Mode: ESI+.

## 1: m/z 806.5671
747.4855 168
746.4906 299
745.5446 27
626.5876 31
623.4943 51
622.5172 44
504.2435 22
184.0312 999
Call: Likely formula C46H80NO8P ([M+H]+, ion C46H81NO8P+). Likely class: Glycerophospholipids. Confidence 0.81. Elutes at 17.7 min.

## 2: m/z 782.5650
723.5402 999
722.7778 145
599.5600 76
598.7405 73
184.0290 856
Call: Best ion formula, uncertain: C42H82NNaO8P+. Some main peaks are unassigned, so the spectrum may be mixed. Elutes at 18.8 min.

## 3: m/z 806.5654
806.5659 336 precursor
747.4925 567 C41H73NaO8P+
623.5007 999
601.5187 283 C39H69O4+
465.2370 26
184.0733 218
146.9817 483 C2H5NaO4P+
Call: Probably PC 36:3, C44H82NO8P, as [M+Na]+. Confidence 0.84. Elutes at 19.2 min.

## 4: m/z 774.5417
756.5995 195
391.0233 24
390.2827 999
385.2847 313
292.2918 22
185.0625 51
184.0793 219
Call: Ion formula C45H77NO7P+; adduct and structure open. This scan alone may not settle the call. Elutes at 19.7 min.

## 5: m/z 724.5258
706.4971 149
583.4631 31
364.9460 20
364.2165 999 C21H33O3P+•
361.3830 317 C26H49+
266.2869 29
Call: Ion formula C41H75NO7P+; adduct and structure open. Likely class: Glycerophospholipids. This scan alone may not settle the call. Confidence 0.91. Elutes at 19.9 min.

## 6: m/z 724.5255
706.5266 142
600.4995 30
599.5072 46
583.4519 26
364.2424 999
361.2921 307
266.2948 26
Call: Best ion formula, uncertain: C41H75NO7P+. This scan alone may not settle the call. Elutes at 20.1 min.

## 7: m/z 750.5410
732.5760 152
609.5100 29
390.8517 32
390.2399 999 C19H37NO5P+
387.3379 30
364.2607 66 C18H39NO4P+
361.2631 256
Call: Ion formula C43H77NO7P+; adduct and structure open. Likely class: Glycerophospholipids. This scan alone may not settle the call. Confidence 0.96. Elutes at 20.2 min.

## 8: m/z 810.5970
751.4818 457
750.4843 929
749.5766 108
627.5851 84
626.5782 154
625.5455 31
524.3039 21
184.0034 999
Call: Best ion formula, uncertain: C46H85NO8P+. This scan alone may not settle the call. Some main peaks are unassigned, so the spectrum may be mixed. Elutes at 20.6 min.

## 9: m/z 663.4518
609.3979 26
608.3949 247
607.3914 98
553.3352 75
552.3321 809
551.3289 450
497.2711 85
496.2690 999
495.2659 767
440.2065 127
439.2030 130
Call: Ion formula C42H64O4P+; adduct and structure open. Elutes at 20.9 min.

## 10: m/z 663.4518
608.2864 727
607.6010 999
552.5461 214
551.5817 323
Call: Ion formula C42H64O4P+; adduct and structure open. This scan alone may not settle the call. Some main peaks are unassigned, so the spectrum may be mixed. Elutes at 20.9 min.

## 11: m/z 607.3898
607.3921 20 precursor
552.3328 140
551.3296 284 C34H48O4P+
496.2693 421
495.2661 999 C30H40O4P+
440.2071 99
439.2036 291 C26H32O4P+
383.1410 33
Call: Likely formula C38H55O4P ([M+H]+, ion C38H56O4P+). Confidence 0.85. Elutes at 20.9 min.
Candidates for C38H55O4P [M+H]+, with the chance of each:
  CC(C)(C)c1ccc(OP(=O)(Oc2ccc(C(C)(C)C)cc2C(C)(C)C)Oc2ccc(C(C)(C)C)cc2C(C)(C)C)cc1 (in silico): 0.20
  other: 0.80

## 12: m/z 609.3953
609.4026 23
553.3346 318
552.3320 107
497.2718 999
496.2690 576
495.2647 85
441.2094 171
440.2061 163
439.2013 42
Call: Best ion formula, uncertain: C38H56O4P+. What was isolated is the M+2 isotope of that ion. Elutes at 21.0 min.

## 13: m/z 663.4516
609.1837 21
608.3964 999 C38H57O4P+•
607.5524 522
552.3514 160
551.4085 87
Call: Likely Tris(2,4-di-tert-butylphenyl)phosphate, CC(C)(C)c1ccc(OP(=O)(Oc2ccc(C(C)(C)C)cc2C(C)(C)C)Oc2ccc(C(C)(C)C)cc2C(C)(C)C)c(C(C)(C)C)c1 (C42H63O4P, [M+H]+). This scan alone may not settle the call. Confidence 0.77. Elutes at 21.0 min.
Candidates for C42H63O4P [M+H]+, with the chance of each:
  Tris(2,4-di-tert-butylphenyl)phosphate, CC(C)(C)c1ccc(OP(=O)(Oc2ccc(C(C)(C)C)cc2C(C)(C)C)Oc2ccc(C(C)(C)C)cc2C(C)(C)C)c(C(C)(C)C)c1: 0.77
  other: 0.23

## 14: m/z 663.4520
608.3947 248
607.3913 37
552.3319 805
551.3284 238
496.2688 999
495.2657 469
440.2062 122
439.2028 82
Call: Likely Tris(2,4-di-tert-butylphenyl)phosphate, CC(C)(C)c1ccc(OP(=O)(Oc2ccc(C(C)(C)C)cc2C(C)(C)C)Oc2ccc(C(C)(C)C)cc2C(C)(C)C)c(C(C)(C)C)c1 (C42H63O4P, [M+H]+). Elutes at 21.2 min.

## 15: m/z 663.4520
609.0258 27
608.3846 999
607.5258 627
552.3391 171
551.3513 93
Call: Ion formula C42H64O4P+; adduct and structure open. This scan alone may not settle the call. Some main peaks are unassigned, so the spectrum may be mixed. Elutes at 21.2 min.

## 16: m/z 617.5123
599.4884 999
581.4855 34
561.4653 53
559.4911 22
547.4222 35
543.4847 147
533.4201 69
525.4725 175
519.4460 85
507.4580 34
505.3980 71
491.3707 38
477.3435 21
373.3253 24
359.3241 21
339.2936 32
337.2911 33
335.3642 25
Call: Best ion formula, uncertain: C39H69O5+. Some main peaks are unassigned, so the spectrum may be mixed. Elutes at 21.2 min.

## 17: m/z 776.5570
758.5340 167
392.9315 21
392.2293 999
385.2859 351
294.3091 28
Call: Best ion formula, uncertain: C45H79NO7P+. Elutes at 21.3 min.

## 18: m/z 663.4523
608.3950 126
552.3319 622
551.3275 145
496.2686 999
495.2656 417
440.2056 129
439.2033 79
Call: Likely Tris(2,4-di-tert-butylphenyl)phosphate, CC(C)(C)c1ccc(OP(=O)(Oc2ccc(C(C)(C)C)cc2C(C)(C)C)Oc2ccc(C(C)(C)C)cc2C(C)(C)C)c(C(C)(C)C)c1 (C42H63O4P, [M+H]+). Elutes at 21.3 min.

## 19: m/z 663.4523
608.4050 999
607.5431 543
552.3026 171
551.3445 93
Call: Ion formula C42H64O4P+; adduct and structure open. This scan alone may not settle the call. Elutes at 21.3 min.

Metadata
Sample origin: Homo sapiens
Study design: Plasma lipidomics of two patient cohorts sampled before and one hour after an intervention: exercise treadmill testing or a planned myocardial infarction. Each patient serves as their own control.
Extract: modified Folch chloroform/methanol
Material: plasma
Method: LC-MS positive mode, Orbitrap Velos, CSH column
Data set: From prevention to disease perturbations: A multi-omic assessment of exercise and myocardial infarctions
